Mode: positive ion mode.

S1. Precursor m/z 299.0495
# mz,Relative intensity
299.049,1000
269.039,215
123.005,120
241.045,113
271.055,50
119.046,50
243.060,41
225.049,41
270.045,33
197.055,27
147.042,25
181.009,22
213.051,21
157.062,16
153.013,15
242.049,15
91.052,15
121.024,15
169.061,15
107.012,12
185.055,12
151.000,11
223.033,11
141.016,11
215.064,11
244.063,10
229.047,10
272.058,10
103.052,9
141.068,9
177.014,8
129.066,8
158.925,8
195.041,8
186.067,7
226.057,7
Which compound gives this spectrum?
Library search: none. Formula: undetermined. Mass differences fit CO to 271.055, CH2O to 269.039, C2H2O3 to 225.049. tR 319 s.

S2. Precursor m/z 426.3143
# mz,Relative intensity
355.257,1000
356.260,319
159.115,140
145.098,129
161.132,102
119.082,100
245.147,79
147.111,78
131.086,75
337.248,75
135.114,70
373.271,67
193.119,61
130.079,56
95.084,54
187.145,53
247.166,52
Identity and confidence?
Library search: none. Formula: undetermined. Small ions: 147.111 C6H15N2O2+, 131.086 C10H11+. tR 331 s.

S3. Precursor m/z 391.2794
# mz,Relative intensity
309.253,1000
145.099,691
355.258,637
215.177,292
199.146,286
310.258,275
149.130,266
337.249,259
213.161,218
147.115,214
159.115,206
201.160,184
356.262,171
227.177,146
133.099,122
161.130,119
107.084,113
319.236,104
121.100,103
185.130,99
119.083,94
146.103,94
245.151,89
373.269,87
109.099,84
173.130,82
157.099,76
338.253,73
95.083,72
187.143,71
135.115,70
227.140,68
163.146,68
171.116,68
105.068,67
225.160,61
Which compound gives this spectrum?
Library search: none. Formula: undetermined. Mass differences fit 2 H2O to 355.258, 3 H2O to 337.249. tR 356 s.

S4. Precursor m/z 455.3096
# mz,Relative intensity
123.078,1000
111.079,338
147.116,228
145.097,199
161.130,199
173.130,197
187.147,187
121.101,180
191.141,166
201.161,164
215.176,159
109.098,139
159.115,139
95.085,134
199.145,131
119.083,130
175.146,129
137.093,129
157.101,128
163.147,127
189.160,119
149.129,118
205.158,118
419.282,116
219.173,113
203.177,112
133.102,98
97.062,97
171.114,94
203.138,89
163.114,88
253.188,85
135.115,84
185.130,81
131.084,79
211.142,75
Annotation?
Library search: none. Formula: undetermined. Small ions: 157.101 C12H13+, 133.102 C10H13+, 121.101 C9H13+. tR 361 s.

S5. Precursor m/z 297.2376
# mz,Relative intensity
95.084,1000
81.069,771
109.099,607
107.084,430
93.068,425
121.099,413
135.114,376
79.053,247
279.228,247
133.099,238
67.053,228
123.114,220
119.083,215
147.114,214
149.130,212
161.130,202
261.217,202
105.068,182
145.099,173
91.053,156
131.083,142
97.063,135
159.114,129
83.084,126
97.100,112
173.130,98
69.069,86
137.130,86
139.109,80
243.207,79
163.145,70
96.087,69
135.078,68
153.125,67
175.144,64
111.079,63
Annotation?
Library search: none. Formula: undetermined. Mass differences fit H2O to 279.228, 2 H2O to 261.217. Small ions: 97.100 C7H13+, 83.084 C6H11+, 69.069 C5H9+. tR 350 s.

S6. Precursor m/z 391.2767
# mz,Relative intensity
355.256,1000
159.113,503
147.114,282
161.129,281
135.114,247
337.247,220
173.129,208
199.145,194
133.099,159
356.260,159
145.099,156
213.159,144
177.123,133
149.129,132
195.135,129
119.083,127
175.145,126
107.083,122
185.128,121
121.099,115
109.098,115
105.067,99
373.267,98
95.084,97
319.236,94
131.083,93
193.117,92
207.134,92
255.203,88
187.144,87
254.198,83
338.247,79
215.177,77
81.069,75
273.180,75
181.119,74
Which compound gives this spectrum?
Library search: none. Formula candidates: C19H39N2O6+ (score 0.11, explains 69%). Mass differences fit 2 H2O to 355.256. tR 303 s.

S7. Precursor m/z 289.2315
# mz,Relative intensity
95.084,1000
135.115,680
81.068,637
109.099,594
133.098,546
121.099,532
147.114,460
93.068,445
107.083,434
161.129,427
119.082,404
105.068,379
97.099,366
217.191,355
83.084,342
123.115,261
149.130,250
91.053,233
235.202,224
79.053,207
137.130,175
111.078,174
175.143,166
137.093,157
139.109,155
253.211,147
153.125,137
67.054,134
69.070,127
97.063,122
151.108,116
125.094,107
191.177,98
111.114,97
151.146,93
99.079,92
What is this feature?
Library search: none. Formula: undetermined. Mass differences fit 2 H2O to 253.211. Small ions: 69.070 C5H9+, 67.054 C5H7+. tR 305 s.

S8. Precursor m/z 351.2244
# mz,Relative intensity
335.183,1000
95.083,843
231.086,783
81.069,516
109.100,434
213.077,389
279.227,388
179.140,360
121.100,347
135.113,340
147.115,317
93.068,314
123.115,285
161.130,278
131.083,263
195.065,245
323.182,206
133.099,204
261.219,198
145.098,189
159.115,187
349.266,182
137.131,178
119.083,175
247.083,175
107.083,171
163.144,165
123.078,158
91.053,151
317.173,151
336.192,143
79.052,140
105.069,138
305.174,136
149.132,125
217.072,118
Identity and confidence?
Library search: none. Formula: undetermined. tR 349 s.

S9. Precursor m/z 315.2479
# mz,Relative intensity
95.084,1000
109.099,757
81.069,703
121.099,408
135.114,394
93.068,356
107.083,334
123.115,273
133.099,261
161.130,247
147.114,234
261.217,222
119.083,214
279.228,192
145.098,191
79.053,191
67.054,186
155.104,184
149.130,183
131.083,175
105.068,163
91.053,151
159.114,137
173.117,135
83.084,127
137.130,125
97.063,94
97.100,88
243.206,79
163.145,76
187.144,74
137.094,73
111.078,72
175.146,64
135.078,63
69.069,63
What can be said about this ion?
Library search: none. Formula: undetermined. Mass differences fit 2 H2O to 279.228, 3 H2O to 261.217. Small ions: 97.100 C7H13+, 83.084 C6H11+, 69.069 C5H9+. tR 350 s.

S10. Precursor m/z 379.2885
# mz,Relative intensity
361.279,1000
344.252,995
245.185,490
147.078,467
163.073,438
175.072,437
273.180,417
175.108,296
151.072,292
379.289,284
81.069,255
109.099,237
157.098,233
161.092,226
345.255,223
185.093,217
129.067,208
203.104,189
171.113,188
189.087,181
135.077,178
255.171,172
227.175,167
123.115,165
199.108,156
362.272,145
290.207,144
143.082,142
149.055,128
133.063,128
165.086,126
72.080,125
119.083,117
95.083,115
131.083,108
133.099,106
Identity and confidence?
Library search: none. Formula: undetermined. Mass differences fit H2O to 361.279, H2O + NH3 to 344.252. Small ions: 72.080 C4H10N+. tR 307 s.

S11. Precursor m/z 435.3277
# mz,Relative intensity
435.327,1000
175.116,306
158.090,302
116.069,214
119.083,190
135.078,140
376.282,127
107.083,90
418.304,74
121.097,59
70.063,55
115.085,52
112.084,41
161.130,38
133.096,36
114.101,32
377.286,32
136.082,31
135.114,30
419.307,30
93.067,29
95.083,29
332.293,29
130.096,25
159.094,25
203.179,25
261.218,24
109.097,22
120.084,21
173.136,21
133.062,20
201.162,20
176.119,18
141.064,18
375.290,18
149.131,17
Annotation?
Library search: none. Formula: undetermined. Small ions: 133.096 C5H13N2O2+, 130.096 C5H12N3O+, 115.085 C5H11N2O+. tR 363 s.

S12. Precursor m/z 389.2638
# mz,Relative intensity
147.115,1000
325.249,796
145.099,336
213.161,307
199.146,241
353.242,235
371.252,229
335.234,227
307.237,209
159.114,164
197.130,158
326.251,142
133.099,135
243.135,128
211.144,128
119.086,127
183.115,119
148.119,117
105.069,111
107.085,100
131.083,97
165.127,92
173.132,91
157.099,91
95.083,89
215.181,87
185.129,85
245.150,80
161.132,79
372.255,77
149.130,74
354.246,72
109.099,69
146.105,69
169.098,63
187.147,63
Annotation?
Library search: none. Formula: undetermined. Mass differences fit H2O to 371.252, 2 H2O to 353.242, CH2O2 + H2O to 325.249. Small ions: 173.132 C13H17+, 161.132 C12H17+, 119.086 C9H11+, 105.069 C8H9+. tR 361 s.

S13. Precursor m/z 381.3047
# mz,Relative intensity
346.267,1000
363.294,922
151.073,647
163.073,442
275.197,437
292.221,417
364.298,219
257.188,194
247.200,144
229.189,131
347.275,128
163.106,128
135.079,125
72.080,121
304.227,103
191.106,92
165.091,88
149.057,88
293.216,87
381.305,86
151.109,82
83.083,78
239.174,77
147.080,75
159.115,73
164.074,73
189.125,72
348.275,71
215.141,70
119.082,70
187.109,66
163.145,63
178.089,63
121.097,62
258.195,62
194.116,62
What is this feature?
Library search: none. Formula: undetermined. Mass differences fit H2O to 363.294, H2O + NH3 to 346.267. Small ions: 163.106 C6H15N2O3+, 72.080 C4H10N+. tR 320 s.

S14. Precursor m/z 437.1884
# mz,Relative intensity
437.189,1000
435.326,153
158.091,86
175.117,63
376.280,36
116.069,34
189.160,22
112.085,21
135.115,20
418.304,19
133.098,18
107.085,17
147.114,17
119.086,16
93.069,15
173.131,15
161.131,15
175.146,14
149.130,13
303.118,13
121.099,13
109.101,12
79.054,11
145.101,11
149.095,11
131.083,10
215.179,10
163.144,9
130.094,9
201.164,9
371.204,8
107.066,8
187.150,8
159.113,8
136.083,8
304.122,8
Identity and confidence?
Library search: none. Formula: undetermined. Small ions: 145.101 C11H13+, 119.086 C9H11+, 116.069 C5H10NO2+, 109.101 C8H13+, 79.054 C6H7+. tR 364 s.

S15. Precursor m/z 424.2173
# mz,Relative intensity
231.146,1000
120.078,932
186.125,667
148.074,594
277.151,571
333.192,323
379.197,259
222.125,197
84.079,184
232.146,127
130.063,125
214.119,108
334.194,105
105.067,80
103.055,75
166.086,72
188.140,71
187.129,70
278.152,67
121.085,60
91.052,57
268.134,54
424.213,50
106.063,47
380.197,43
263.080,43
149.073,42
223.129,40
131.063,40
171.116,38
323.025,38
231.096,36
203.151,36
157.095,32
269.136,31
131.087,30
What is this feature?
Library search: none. Formula candidates: C18H34NO10+ (score 0.37, explains 86%). Mass differences fit CH3NO to 379.197. Small ions: 121.085 C5H13O3+, 103.055 C8H7+. tR 343 s.

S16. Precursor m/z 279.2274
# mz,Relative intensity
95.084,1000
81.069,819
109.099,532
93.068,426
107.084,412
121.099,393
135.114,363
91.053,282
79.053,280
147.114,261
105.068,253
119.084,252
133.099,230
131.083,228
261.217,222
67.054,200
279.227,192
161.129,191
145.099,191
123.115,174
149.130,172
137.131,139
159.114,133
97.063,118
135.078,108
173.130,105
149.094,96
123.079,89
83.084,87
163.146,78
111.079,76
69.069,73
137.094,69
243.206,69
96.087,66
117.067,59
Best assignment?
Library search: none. Formula: undetermined. Mass differences fit H2O to 261.217. Small ions: 83.084 C6H11+, 69.069 C5H9+. tR 350 s.

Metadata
Organism or sample type: Mus musculus
Mass spectrometer: maXis
Preparation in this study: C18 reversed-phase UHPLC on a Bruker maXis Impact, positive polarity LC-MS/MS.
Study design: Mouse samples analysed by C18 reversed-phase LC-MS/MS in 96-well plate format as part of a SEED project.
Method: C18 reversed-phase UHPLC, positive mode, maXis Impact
Title: SEED - select analysis files
Repository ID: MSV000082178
